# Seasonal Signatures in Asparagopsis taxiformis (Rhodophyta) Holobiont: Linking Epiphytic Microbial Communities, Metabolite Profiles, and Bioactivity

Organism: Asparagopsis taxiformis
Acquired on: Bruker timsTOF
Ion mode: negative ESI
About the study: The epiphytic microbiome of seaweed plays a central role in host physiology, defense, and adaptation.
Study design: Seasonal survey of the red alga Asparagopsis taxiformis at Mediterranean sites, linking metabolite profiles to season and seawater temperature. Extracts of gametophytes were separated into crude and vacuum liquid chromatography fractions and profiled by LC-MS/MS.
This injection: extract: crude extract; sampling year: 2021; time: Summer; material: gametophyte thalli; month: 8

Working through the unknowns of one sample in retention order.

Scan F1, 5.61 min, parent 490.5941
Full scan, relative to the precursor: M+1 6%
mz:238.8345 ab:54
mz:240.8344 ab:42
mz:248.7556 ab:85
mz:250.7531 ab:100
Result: Likely inorganic or metal-containing ion.

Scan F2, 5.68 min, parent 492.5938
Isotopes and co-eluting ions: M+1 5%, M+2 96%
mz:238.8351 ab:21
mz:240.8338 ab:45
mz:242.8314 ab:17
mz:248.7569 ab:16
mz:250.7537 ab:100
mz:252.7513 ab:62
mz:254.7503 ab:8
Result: Likely inorganic or metal-containing ion.

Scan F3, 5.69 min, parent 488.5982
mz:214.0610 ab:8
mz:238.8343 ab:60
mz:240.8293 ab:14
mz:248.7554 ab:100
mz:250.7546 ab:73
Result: Likely inorganic or metal-containing ion.

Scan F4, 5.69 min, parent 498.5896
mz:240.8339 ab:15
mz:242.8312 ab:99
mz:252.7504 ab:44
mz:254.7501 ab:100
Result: Likely inorganic or metal-containing ion.

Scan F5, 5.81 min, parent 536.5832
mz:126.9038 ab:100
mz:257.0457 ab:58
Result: Likely inorganic or metal-containing ion. A better scan would help confirm this.

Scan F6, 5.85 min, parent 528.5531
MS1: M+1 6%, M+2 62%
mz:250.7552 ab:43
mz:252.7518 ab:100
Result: Likely inorganic or metal-containing ion. A better scan would help confirm this.

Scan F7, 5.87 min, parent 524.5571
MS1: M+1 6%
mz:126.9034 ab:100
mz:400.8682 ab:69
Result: Likely inorganic or metal-containing ion. A better scan would help confirm this.

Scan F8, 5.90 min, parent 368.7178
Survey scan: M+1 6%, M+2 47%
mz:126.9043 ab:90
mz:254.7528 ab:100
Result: Likely inorganic or metal-containing ion.
